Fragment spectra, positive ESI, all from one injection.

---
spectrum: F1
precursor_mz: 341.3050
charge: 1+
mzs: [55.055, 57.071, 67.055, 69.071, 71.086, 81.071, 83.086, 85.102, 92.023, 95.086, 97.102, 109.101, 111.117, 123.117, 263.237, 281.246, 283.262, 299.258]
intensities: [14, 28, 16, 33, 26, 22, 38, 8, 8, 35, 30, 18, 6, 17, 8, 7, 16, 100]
label: ["C4H7+", "C4H9+", "C5H7+", "C5H9+", "C5H11+", "C6H9+", "C6H11+", "C6H13+", null, "C7H11+", "C7H13+", "C8H13+", "C8H15+", "C9H15+", null, null, null, null]
Likely formula C21H40O3 ([M+H]+, ion C21H41O3+). Elutes at 4.7 min.

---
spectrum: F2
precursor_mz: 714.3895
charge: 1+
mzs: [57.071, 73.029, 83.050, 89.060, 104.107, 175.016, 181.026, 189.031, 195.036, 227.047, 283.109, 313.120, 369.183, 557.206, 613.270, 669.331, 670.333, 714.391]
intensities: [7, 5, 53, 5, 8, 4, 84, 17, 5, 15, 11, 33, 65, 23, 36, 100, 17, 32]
By mass alone: 104.107 C5H14NO+, 83.050 C5H7O+, 57.071 C4H9+. No formula scored well. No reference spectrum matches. Elutes at 4.5 min.

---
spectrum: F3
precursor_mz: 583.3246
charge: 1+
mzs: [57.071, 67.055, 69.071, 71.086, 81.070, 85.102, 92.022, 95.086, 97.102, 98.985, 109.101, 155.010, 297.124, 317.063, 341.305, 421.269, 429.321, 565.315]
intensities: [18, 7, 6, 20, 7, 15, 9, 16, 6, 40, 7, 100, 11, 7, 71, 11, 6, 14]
label: ["C4H9+", "C5H7+", "C5H9+", "C5H11+", "C6H9+", "C6H13+", null, "C7H11+", "C7H13+", "H4O4P+", "C8H13+", "C3H8O5P+", null, "C9H18O10P+", null, null, null, "C27H50O10P+ (H2O lost)"]
Probably LPI 18:0, C27H53O12P, as [M+H-H2O]+. Elutes at 4.2 min.

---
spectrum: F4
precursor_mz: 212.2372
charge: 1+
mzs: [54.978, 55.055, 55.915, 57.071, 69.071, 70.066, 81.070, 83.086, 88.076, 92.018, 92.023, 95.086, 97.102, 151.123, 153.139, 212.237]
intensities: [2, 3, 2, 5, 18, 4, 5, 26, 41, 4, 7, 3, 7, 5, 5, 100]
label: [null, "C4H7+", null, "C4H9+", "C5H9+", "C4H8N+", "C6H9+", "C6H11+", null, null, null, "C7H11+", "C7H13+", null, null, "precursor"]
The ion is C14H30N+. Elutes at 4.3 min.

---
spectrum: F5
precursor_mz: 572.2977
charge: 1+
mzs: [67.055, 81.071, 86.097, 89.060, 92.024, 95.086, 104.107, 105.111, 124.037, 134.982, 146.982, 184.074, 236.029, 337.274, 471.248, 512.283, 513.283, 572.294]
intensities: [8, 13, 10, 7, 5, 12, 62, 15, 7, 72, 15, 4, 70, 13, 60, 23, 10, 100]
By mass alone: 104.107 C5H14NO+, 95.086 C7H11+, 89.060 C4H9O2+, 86.097 C5H12N+, 81.071 C6H9+, 67.055 C5H7+. Commonly read as 104.107 (choline), though other structures fit. Candidate ion formulas, none certain: C26H48NNaO9P+, score 0.21. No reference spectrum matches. Elutes at 4.3 min.

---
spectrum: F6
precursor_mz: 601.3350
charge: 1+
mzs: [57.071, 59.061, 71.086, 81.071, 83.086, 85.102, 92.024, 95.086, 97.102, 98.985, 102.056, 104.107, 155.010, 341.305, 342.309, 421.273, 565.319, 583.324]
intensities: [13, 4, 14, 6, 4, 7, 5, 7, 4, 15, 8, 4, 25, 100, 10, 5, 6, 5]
The ion is C27H54O12P+. Elutes at 4.2 min.

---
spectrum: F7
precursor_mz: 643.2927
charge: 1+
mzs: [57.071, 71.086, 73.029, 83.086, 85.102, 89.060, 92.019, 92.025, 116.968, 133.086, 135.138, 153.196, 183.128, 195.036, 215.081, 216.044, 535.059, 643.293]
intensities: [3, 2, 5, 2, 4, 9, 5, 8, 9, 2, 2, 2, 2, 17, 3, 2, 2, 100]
By mass alone: 133.086 C6H13O3+, 92.025 C4H2N3+, 89.060 C4H9O2+, 85.102 C6H13+, 83.086 C6H11+, 73.029 C3H5O2+, 71.086 C5H11+. Commonly read as 89.060 (polyethylene glycol unit), though other structures fit. No formula scored well. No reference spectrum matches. Elutes at 4.6 min.

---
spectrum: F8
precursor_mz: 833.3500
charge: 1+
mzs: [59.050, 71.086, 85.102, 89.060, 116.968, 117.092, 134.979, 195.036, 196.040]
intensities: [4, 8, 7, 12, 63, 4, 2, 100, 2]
By mass alone: 89.060 C4H9O2+, 85.102 C6H13+, 71.086 C5H11+. No formula scored well. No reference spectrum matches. Elutes at 4.4 min.

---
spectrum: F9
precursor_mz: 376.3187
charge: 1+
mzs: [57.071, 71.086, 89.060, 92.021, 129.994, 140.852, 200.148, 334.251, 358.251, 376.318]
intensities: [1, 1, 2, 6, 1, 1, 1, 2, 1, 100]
By mass alone: 89.060 C4H9O2+, 71.086 C5H11+, 57.071 C4H9+. Commonly read as 89.060 (polyethylene glycol unit), though other structures fit. No formula scored well. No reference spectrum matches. Elutes at 4.2 min.

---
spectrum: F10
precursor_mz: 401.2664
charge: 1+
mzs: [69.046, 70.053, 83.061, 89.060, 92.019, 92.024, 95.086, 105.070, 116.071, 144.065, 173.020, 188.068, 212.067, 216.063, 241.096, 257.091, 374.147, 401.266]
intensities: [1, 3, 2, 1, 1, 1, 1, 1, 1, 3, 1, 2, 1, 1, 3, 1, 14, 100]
The ion is C23H38NaO4+. This ion alone may not settle the call. Elutes at 4.5 min.

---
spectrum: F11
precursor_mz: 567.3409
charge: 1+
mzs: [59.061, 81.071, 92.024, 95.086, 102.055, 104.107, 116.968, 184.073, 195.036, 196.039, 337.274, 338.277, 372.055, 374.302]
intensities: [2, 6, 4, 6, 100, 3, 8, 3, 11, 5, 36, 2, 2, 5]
label: [null, "C6H9+", null, "C7H11+", "C4H8NO2+", null, null, null, null, null, "C21H37O3+", null, null, null]
Best ion formula, uncertain: C26H52N2O9P+. This ion alone may not settle the call. Elutes at 4.3 min.

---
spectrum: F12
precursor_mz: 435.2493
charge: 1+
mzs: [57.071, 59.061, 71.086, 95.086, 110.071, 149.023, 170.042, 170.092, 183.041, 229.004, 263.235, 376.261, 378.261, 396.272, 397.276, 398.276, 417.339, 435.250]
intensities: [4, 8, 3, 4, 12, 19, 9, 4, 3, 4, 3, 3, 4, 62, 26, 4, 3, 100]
By mass alone: 110.071 C5H8N3+, 95.086 C7H11+, 59.061 C2H7N2+. Commonly read as 110.071 (histidine immonium), though other structures fit. No formula scored well. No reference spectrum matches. Elutes at 4.4 min.

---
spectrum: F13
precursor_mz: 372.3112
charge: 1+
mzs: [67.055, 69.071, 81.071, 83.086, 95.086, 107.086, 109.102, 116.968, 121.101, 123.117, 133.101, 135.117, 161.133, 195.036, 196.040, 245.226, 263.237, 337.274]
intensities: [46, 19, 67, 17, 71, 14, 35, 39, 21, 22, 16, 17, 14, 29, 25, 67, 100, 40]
label: ["C5H7+", "C5H9+", "C6H9+", "C6H11+", "C7H11+", "C8H11+", "C8H13+", null, "C9H13+", "C9H15+", "C10H13+", "C10H15+", "C12H17+", null, null, "C18H29+", null, null]
Tentatively the lipid MG 18:2 (C21H38O4, [M+NH4]+). Elutes at 4.6 min.

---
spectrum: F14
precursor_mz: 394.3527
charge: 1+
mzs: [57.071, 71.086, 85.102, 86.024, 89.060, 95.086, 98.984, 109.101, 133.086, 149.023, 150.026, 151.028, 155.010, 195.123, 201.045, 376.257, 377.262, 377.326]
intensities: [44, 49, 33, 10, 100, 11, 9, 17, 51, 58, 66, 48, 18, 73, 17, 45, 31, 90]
label: ["C4H9+", "C5H11+", "C6H13+", null, null, "C7H11+", null, "C8H13+", null, null, null, null, null, "C8H19O5+", null, null, null, null]
Likely formula C21H44O5 ([M+NH4]+, ion C21H48NO5+). Elutes at 4.4 min.
Ranked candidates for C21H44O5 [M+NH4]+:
- 2-[2-[2-(2-tridecoxyethoxy)ethoxy]ethoxy]ethanol, CCCCCCCCCCCCCOCCOCCOCCOCCO (0.39)
- 2-[2-[2-[2-(11-methyldodecoxy)ethoxy]ethoxy]ethoxy]ethanol, CC(C)CCCCCCCCCCOCCOCCOCCOCCO (0.04)
- 2-[2-[2-(2-tridecan-5-yloxyethoxy)ethoxy]ethoxy]ethanol, CCCCCCCCC(CCCC)OCCOCCOCCOCCO (0.04)
- other (0.53)

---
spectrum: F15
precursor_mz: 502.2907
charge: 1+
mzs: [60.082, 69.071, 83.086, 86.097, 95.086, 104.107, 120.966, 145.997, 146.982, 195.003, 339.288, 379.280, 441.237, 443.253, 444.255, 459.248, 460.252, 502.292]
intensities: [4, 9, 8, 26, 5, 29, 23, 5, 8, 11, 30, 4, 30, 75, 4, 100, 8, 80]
The ion is C23H46NNaO7P+. Elutes at 4.3 min.

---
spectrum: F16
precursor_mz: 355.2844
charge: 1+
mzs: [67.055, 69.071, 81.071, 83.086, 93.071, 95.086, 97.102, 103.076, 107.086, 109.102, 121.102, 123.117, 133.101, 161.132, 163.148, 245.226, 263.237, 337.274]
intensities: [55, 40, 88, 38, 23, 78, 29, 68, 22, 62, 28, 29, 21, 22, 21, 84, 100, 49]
label: ["C5H7+", "C5H9+", "C6H9+", "C6H11+", "C7H9+", "C7H11+", "C7H13+", "C5H11O2+", "C8H11+", "C8H13+", "C9H13+", "C9H15+", "C10H13+", "C12H17+", "C12H19+", null, null, null]
The ion is C21H39O4+. Elutes at 4.6 min.

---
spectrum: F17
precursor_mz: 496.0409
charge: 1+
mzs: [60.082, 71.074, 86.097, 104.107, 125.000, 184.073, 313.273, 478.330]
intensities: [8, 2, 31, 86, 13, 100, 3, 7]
By mass alone: 104.107 C5H14NO+, 86.097 C5H12N+. Commonly read as 104.107 (choline), though other structures fit. Candidate ion formulas, none certain: C16H20NO13P2+, score 0.11. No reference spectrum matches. Elutes at 3.9 min.

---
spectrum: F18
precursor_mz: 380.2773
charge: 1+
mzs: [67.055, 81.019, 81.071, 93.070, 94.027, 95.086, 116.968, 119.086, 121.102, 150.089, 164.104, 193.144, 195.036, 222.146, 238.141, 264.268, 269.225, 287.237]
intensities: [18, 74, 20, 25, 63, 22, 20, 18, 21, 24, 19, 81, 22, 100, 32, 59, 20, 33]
By mass alone: 121.102 C9H13+, 119.086 C9H11+, 95.086 C7H11+, 93.070 C7H9+, 81.071 C6H9+, 67.055 C5H7+. No formula scored well. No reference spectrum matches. Elutes at 4.5 min.

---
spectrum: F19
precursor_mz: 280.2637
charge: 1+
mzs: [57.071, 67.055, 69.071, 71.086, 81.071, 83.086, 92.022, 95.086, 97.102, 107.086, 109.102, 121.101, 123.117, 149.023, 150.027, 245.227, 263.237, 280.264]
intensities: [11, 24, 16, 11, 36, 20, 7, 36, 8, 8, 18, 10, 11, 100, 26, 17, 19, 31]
label: ["C4H9+", "C5H7+", "C5H9+", "C5H11+", "C6H9+", "C6H11+", null, "C7H11+", "C7H13+", "C8H11+", "C8H13+", "C9H13+", "C9H15+", null, null, "C18H29+ (H2O + NH3 lost)", null, "precursor"]
The ion is C18H34NO+. Elutes at 4.5 min.

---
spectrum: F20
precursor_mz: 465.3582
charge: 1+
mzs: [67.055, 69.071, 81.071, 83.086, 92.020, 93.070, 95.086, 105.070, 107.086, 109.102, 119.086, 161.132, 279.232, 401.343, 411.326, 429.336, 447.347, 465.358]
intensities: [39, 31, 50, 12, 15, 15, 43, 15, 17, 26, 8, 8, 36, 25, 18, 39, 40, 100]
label: ["C5H7+", "C5H9+", "C6H9+", "C6H11+", null, "C7H9+", "C7H11+", "C8H9+", "C8H11+", "C8H13+", "C9H11+", "C12H17+", "C18H31O2+", "C27H45O2+ (CH2O2 + H2O lost)", "C28H43O2+ (3 H2O lost)", null, null, "precursor"]
Best ion formula, uncertain: C28H49O5+. Elutes at 4.7 min.

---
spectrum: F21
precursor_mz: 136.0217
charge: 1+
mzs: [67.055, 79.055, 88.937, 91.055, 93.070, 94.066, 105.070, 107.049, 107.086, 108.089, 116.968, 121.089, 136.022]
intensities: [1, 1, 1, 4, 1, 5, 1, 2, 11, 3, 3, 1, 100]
Best ion formula, uncertain: C7H6NS+. The call may need more than this one scan. Elutes at 4.6 min.

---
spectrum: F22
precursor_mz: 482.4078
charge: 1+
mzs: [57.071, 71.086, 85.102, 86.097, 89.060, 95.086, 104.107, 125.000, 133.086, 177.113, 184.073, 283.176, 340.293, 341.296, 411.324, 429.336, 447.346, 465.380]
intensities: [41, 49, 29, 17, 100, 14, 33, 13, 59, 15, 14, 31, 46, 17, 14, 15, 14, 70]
By mass alone: 133.086 C6H13O3+, 104.107 C5H14NO+, 95.086 C7H11+, 89.060 C4H9O2+, 86.097 C5H12N+, 85.102 C6H13+, 71.086 C5H11+. Commonly read as 133.086 (polyethylene glycol unit), 104.107 (choline), 89.060 (polyethylene glycol unit), though other structures fit. No formula scored well. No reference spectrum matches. Elutes at 4.2 min.

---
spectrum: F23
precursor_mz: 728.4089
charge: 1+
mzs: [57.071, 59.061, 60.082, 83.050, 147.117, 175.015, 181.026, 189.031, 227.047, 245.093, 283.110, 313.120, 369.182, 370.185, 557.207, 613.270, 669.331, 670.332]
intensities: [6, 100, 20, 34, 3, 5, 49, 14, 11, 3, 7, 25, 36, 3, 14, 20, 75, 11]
By mass alone: 83.050 C5H7O+, 60.082 C3H10N+. No formula scored well. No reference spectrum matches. Elutes at 4.5 min.

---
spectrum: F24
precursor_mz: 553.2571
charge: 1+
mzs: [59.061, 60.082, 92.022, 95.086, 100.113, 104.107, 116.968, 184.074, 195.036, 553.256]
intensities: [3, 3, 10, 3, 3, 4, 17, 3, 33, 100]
By mass alone: 104.107 C5H14NO+, 100.113 C6H14N+, 95.086 C7H11+. No formula scored well. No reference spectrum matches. Elutes at 4.5 min.

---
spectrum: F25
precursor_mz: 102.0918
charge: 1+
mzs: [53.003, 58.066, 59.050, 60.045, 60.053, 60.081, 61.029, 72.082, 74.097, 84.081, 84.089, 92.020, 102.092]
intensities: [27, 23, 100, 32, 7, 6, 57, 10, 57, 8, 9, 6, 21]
label: [null, "C3H8N+ (C2H4O lost)", "C3H7O+ (C2H5N lost)", "C2H6NO+ (C3H6 lost)", null, "C3H10N+ (C2H2O lost)", null, "C4H10N+ (CH2O lost)", "C4H12N+ (CO lost)", "C5H10N+ (H2O lost)", null, null, "precursor"]
Best ion formula, uncertain: C5H12NO+. Elutes at 4.3 min.

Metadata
Sample origin: Homo sapiens
MS platform: Q-Exactive MS
Study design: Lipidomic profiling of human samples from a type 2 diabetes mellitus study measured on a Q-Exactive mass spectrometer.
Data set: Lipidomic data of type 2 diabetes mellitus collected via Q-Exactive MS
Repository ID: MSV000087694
